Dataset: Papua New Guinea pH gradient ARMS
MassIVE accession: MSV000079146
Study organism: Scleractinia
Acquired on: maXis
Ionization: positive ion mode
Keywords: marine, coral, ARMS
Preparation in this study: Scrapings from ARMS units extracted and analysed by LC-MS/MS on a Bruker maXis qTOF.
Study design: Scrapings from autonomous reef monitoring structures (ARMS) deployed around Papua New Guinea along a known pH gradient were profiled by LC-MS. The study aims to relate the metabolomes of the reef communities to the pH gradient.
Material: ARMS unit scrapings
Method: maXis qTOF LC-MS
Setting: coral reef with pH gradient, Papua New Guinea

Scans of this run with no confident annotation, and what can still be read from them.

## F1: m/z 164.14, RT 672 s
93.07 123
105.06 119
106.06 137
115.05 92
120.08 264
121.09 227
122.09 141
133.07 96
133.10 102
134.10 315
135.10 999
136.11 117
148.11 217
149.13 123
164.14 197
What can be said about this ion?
Ion C11H18N+, likely [M+H]+ of C11H17N; structure open.

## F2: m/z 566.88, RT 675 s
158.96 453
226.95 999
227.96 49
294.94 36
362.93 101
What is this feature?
Likely inorganic or metal-containing ion.

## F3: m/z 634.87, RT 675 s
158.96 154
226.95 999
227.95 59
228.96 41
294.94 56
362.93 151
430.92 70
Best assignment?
Likely inorganic or metal-containing ion.

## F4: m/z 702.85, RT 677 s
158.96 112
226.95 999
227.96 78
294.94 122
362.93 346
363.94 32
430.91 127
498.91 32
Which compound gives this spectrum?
Probably not a sample metabolite as such: salt cluster ion, C7H9N2O21Na9K+.

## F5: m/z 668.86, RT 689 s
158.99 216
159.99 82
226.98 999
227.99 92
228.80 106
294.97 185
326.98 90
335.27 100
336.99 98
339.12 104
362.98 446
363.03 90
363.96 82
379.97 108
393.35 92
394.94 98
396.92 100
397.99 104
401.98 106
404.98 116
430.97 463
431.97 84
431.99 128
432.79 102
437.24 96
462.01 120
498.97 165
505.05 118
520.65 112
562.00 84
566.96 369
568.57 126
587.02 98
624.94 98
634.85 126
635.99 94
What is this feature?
Likely inorganic or metal-containing ion. A better scan would help confirm this.

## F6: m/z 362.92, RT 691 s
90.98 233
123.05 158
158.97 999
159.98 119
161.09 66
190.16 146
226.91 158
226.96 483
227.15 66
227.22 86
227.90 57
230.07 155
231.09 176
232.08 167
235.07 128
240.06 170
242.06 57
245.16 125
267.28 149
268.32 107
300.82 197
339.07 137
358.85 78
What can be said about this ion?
Likely inorganic or metal-containing ion. A better scan would help confirm this.

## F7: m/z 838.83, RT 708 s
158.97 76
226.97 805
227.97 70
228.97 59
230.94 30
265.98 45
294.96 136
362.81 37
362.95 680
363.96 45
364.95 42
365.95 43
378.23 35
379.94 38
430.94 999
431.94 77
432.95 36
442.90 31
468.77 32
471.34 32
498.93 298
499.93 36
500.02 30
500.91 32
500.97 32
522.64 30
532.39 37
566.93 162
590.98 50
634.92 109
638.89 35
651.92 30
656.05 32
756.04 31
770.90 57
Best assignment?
Probably not a sample metabolite as such: salt cluster ion, C9H8O17F12P2Na7+. A better scan would help confirm this.

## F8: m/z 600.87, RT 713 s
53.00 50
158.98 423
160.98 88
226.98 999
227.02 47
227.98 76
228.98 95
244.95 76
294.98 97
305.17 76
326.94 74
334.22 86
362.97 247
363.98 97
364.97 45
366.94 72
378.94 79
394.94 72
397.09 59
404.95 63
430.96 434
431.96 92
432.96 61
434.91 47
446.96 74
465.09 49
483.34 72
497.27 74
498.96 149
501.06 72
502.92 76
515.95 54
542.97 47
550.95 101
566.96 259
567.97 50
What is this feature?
Likely inorganic or metal-containing ion. A better scan would help confirm this.

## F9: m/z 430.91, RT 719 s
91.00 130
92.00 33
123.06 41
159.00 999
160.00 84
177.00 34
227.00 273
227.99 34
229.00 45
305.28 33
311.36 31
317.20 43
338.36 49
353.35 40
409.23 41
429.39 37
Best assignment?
Likely inorganic or metal-containing ion. A better scan would help confirm this.

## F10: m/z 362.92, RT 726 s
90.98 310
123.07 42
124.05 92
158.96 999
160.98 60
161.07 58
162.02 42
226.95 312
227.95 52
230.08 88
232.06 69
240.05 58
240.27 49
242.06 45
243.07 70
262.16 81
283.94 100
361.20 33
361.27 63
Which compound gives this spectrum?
Likely inorganic or metal-containing ion.

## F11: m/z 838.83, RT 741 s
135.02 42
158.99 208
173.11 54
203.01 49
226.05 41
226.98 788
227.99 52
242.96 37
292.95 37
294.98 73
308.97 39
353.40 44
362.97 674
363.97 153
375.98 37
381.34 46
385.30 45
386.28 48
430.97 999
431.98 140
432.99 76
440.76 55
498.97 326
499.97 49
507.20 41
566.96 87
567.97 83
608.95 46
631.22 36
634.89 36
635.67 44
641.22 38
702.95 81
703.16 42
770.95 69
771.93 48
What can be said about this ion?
Probably not a sample metabolite as such: salt cluster ion, C9H8O17F12P2Na7+. A better scan would help confirm this.

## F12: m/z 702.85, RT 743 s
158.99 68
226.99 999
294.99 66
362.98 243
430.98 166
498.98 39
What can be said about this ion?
Probably not a sample metabolite as such: salt cluster ion, C7H14O21P2Na9+. A better scan would help confirm this.

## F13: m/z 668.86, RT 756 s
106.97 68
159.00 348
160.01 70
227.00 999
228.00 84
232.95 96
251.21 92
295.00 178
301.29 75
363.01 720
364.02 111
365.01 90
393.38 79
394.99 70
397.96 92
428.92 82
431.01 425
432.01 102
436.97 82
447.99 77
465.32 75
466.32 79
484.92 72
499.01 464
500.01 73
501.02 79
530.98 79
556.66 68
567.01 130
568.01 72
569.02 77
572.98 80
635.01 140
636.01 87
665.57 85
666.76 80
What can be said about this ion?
Likely inorganic or metal-containing ion. A better scan would help confirm this.

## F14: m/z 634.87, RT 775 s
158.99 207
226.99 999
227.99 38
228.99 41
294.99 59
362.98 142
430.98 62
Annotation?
Likely inorganic or metal-containing ion.

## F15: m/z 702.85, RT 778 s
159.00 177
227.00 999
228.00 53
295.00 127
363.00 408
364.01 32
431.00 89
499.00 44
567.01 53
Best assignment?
Probably not a sample metabolite as such: salt cluster ion, C7H14O21P2Na9+. A better scan would help confirm this.

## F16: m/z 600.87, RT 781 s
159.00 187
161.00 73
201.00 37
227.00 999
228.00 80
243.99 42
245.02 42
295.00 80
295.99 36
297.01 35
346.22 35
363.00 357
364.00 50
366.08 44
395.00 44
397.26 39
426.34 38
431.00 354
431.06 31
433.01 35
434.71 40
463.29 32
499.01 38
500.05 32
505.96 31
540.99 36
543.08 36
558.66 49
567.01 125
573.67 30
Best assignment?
Likely inorganic or metal-containing ion. A better scan would help confirm this.

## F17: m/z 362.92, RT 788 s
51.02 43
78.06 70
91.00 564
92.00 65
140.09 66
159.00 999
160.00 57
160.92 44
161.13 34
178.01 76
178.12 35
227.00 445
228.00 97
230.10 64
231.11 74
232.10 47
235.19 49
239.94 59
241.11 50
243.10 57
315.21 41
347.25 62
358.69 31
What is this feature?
Likely inorganic or metal-containing ion. A better scan would help confirm this.
